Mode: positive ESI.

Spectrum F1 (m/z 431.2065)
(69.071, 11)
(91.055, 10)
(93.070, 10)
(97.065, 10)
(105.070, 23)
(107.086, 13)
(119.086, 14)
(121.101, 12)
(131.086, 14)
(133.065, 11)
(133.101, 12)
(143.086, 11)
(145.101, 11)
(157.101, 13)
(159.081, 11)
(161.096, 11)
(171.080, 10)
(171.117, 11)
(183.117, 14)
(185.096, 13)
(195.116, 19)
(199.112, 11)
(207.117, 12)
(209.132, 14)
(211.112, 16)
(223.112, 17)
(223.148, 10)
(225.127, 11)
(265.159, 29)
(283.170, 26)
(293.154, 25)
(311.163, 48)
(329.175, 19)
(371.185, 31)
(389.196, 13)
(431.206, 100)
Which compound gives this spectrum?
Ion formula C24H31O7+; adduct and structure open. Collision energy 27.5.
Assigned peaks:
  m/z 69.071 C5H9+
  m/z 91.055 C7H7+
  m/z 93.070 C7H9+
  m/z 97.065 C6H9O+
  m/z 105.070 C8H9+
  m/z 107.086 C8H11+
  m/z 119.086 C9H11+
  m/z 121.101 C9H13+
  m/z 131.086 C10H11+
  m/z 133.065 C9H9O+
  m/z 133.101 C10H13+
  m/z 143.086 C11H11+
  m/z 145.101 C11H13+
  m/z 157.101 C12H13+
  m/z 159.081 C11H11O+
  m/z 161.096 C11H13O+
  m/z 171.080 C12H11O+
  m/z 171.117 C13H15+
  m/z 183.117 C14H15+
  m/z 185.096 C13H13O+
  m/z 195.116 C15H15+
  m/z 199.112 C14H15O+
  m/z 207.117 C16H15+
  m/z 209.132 C16H17+
  m/z 211.112 C15H15O+
  m/z 223.112 C16H15O+
  m/z 223.148 C17H19+
  m/z 225.127 C16H17O+
  m/z 265.159 C19H21O+
  m/z 283.170 C19H23O2+
  m/z 293.154 C20H21O2+
  m/z 329.175 C20H25O4+
  m/z 371.185 C22H27O5+ loss of C2H4O2
  m/z 389.196 C22H29O6+ loss of C2H2O
  m/z 431.206 C24H31O7+ (precursor)

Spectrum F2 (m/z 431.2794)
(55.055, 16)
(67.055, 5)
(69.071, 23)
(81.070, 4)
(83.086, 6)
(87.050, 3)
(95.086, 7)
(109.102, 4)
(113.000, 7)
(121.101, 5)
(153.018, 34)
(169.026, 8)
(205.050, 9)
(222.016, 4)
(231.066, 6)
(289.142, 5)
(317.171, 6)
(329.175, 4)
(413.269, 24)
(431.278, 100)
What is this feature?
[M+H]+ of C26H38O5; a weak lead is CCCC=CCCCC=CCCCCCCCC1(O)CC(=O)c2c(O)cc(O)cc2O1 or something close to it. Likely class: Benzopyrans. Collision energy 27.5.
Structure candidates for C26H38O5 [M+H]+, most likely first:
  CCCC=CCCCC=CCCCCCCCC1(O)CC(=O)c2c(O)cc(O)cc2O1 (0.55)
  something else (0.45)
Assigned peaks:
  m/z 55.055 C4H7+
  m/z 67.055 C5H7+
  m/z 69.071 C5H9+
  m/z 81.070 C6H9+
  m/z 83.086 C6H11+
  m/z 95.086 C7H11+
  m/z 109.102 C8H13+
  m/z 121.101 C9H13+
  m/z 153.018 C7H5O4+
  m/z 205.050 C11H9O4+
  m/z 231.066 C13H11O4+
  m/z 329.175 C20H25O4+
  m/z 413.269 C26H37O4+ loss of H2O
  m/z 431.278 C26H39O5+ (precursor)

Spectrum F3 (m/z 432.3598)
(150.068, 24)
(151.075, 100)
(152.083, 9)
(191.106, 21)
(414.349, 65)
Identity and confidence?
Candidate ion formulas, none certain: C24H51NO3P+, score 0.18; C26H46N3O2+, score 0.12. Neutral losses: H2O to 414.349. Collision energy 27.5.

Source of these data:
Study organism: Taxus wallichiana var. chinensis
Mass spectrometer: Q Exactive
Project: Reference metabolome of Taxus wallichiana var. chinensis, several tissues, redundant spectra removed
